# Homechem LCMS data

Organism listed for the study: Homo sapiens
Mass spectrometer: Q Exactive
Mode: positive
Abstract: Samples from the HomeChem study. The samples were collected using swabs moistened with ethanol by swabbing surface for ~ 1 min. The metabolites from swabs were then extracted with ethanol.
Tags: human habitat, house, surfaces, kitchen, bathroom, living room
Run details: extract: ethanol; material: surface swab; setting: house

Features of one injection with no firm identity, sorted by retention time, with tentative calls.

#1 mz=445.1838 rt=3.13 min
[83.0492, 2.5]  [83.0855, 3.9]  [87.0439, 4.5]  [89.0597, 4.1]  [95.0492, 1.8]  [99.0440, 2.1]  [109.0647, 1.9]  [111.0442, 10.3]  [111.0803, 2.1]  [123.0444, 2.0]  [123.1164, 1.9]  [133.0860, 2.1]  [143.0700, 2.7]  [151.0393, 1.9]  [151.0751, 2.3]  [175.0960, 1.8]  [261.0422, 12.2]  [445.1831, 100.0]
Ion formula probably C22H30NaO8+.
Peaks:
- 83.0492 = C5H7O+
- 83.0855 = C6H11+
- 87.0439 = C4H7O2+
- 89.0597 = C4H9O2+
- 95.0492 = C6H7O+
- 99.0440 = C5H7O2+
- 109.0647 = C7H9O+
- 111.0442 = C6H7O2+
- 111.0803 = C7H11O+
- 123.0444 = C7H7O2+
- 123.1164 = C9H15+
- 133.0860 = C6H13O3+
- 143.0700 = C7H11O3+
- 151.0393 = C8H7O3+
- 151.0751 = C9H11O2+
- 175.0960 = C8H15O4+
- 445.1831 = C22H30NaO8+ (precursor)

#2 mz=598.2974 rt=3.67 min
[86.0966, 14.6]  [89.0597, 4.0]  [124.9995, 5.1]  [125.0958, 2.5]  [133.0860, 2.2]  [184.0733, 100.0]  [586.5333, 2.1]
Fragments with one fitting formula: 86.0966 C5H12N+. Formula candidates: C31H45NNaO9+ (81% of fragment height); C28H44N3O11+ (74% of fragment height).

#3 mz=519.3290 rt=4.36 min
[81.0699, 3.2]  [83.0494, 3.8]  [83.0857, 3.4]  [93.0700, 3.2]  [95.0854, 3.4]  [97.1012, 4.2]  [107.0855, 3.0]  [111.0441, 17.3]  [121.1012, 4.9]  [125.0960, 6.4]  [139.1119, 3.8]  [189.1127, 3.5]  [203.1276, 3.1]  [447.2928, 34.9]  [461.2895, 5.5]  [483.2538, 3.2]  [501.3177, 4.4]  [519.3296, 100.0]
Ion formula probably C25H47N2O9+. This ion alone may not settle the call.
Peaks:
- 81.0699 = C6H9+
- 83.0494 = C5H7O+
- 83.0857 = C6H11+
- 93.0700 = C7H9+
- 95.0854 = C7H11+
- 97.1012 = C7H13+
- 107.0855 = C8H11+
- 111.0441 = C6H7O2+
- 139.1119 = C9H15O+
- 189.1127 = C9H17O4+
- 203.1276 = C10H19O4+
- 501.3177 = C25H45N2O8+ (H2O lost)
- 519.3296 = C25H47N2O9+ (precursor)

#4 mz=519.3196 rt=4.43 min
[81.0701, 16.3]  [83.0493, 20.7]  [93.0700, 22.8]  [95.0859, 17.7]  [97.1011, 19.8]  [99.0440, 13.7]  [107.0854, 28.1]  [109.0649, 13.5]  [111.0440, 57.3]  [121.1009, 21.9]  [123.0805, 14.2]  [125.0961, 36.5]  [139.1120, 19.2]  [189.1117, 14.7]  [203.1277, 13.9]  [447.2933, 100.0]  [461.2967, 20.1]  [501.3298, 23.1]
Fragments with one fitting formula: 139.1120 C9H15O+, 123.0805 C8H11O+, 111.0440 C6H7O2+, 109.0649 C7H9O+, 107.0854 C8H11+, 99.0440 C5H7O2+, 97.1011 C7H13+, 95.0859 C7H11+, 93.0700 C7H9+, 83.0493 C5H7O+, 81.0701 C6H9+.

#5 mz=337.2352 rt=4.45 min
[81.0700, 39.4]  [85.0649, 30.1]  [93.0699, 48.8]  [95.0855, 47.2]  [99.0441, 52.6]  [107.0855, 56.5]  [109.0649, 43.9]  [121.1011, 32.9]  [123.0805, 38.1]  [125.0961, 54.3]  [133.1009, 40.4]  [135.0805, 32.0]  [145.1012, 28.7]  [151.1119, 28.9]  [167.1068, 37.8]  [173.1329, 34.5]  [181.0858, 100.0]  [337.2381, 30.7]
Ion formula probably C18H34NaO4+. This spectrum alone may not be enough to confirm it.
Peaks:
- 81.0700 = C6H9+
- 85.0649 = C5H9O+
- 93.0699 = C7H9+
- 95.0855 = C7H11+
- 99.0441 = C5H7O2+
- 107.0855 = C8H11+
- 109.0649 = C7H9O+
- 123.0805 = C8H11O+
- 133.1009 = C10H13+
- 145.1012 = C11H13+ (C7H21NaO4 lost)
- 151.1119 = C10H15O+ (C8H19NaO3 lost)
- 167.1068 = C10H15O2+ (C8H19NaO2 lost)
- 173.1329 = C13H17+ (C5H17NaO4 lost)
- 337.2381 = C18H34NaO4+ (precursor)

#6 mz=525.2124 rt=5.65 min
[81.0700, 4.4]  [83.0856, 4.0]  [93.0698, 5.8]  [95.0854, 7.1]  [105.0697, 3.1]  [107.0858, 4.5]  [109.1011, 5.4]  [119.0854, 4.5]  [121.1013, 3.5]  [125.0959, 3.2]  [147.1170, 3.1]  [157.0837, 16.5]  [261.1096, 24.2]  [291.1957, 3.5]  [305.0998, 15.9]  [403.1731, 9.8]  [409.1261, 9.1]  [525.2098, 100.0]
Fragments with one fitting formula: 147.1170 C11H15+, 119.0854 C9H11+, 109.1011 C8H13+, 107.0858 C8H11+, 105.0697 C8H9+, 95.0854 C7H11+, 93.0698 C7H9+, 83.0856 C6H11+, 81.0700 C6H9+.

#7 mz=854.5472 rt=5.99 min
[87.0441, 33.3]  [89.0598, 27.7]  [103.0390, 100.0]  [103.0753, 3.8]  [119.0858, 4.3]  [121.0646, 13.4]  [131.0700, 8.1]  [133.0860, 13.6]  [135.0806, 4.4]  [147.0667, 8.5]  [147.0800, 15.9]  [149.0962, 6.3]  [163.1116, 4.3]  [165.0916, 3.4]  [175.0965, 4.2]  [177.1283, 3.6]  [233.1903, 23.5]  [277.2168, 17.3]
Fragments with one fitting formula: 149.0962 C10H13O+, 147.0667 C7H7N4+, 133.0860 C6H13O3+, 121.0646 C8H9O+, 103.0390 C4H7O3+, 89.0598 C4H9O2+, 87.0441 C4H7O2+.

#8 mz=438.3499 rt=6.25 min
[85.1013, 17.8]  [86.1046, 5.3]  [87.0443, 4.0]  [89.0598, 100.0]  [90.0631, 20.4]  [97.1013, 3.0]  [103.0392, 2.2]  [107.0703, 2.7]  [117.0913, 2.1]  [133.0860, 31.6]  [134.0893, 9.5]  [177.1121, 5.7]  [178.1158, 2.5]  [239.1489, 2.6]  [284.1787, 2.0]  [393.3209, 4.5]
Ion formula probably C23H49O7+. What was isolated is the M+1 isotope of that ion.

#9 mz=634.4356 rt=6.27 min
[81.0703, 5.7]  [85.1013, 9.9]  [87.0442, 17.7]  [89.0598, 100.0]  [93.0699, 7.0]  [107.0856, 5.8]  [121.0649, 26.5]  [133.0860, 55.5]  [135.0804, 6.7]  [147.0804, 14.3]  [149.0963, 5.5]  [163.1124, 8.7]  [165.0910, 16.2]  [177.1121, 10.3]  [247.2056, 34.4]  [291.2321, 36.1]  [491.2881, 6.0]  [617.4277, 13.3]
Fragments with one fitting formula: 163.1124 C11H15O+, 149.0963 C10H13O+, 133.0860 C6H13O3+, 121.0649 C8H9O+, 107.0856 C8H11+, 93.0699 C7H9+, 89.0598 C4H9O2+, 87.0442 C4H7O2+, 85.1013 C6H13+, 81.0703 C6H9+. Formula candidates: C33H64NO8S+ (92% of fragment height).

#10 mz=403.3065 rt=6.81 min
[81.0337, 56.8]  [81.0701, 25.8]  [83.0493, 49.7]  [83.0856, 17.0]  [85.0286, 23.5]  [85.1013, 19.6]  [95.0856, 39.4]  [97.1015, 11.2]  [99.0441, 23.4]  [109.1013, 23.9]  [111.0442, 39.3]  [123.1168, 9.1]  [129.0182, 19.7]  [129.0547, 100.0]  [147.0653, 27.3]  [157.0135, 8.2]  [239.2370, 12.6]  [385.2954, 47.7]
C22H43O6+; most likely C22H42O6 as [M+H]+. No structure assigned.
Possible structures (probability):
- Span 40, CCCCCCCCCCCCCCCC(=O)OCC(O)C1OCC(O)C1O as [M+H]+: 28%
- CCCCCCCCCCCCCCCC(=O)OC(CO)C(O)C(O)C(O)CO as [M+H-H2O]+: 18%
- CCCCCCCCCCCCCCCC(=O)OC(C(O)CO)C(O)C(O)CO as [M+H-H2O]+: 18%
- 2,3,4,5,6-pentahydroxyhexyl hexadecanoate, CCCCCCCCCCCCCCCC(=O)OCC(O)C(O)C(O)C(O)CO as [M+H-H2O]+: 10%
- other: 26%
Peaks:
- 81.0337 = C5H5O+
- 81.0701 = C6H9+
- 83.0493 = C5H7O+
- 83.0856 = C6H11+
- 85.0286 = C4H5O2+
- 85.1013 = C6H13+
- 95.0856 = C7H11+
- 97.1015 = C7H13+
- 99.0441 = C5H7O2+
- 109.1013 = C8H13+
- 111.0442 = C6H7O2+
- 123.1168 = C9H15+
- 129.0182 = C5H5O4+
- 129.0547 = C6H9O3+
- 147.0653 = C6H11O4+
- 239.2370 = C16H31O+ (C6H12O5 lost)
- 385.2954 = C22H41O5+ (H2O lost)
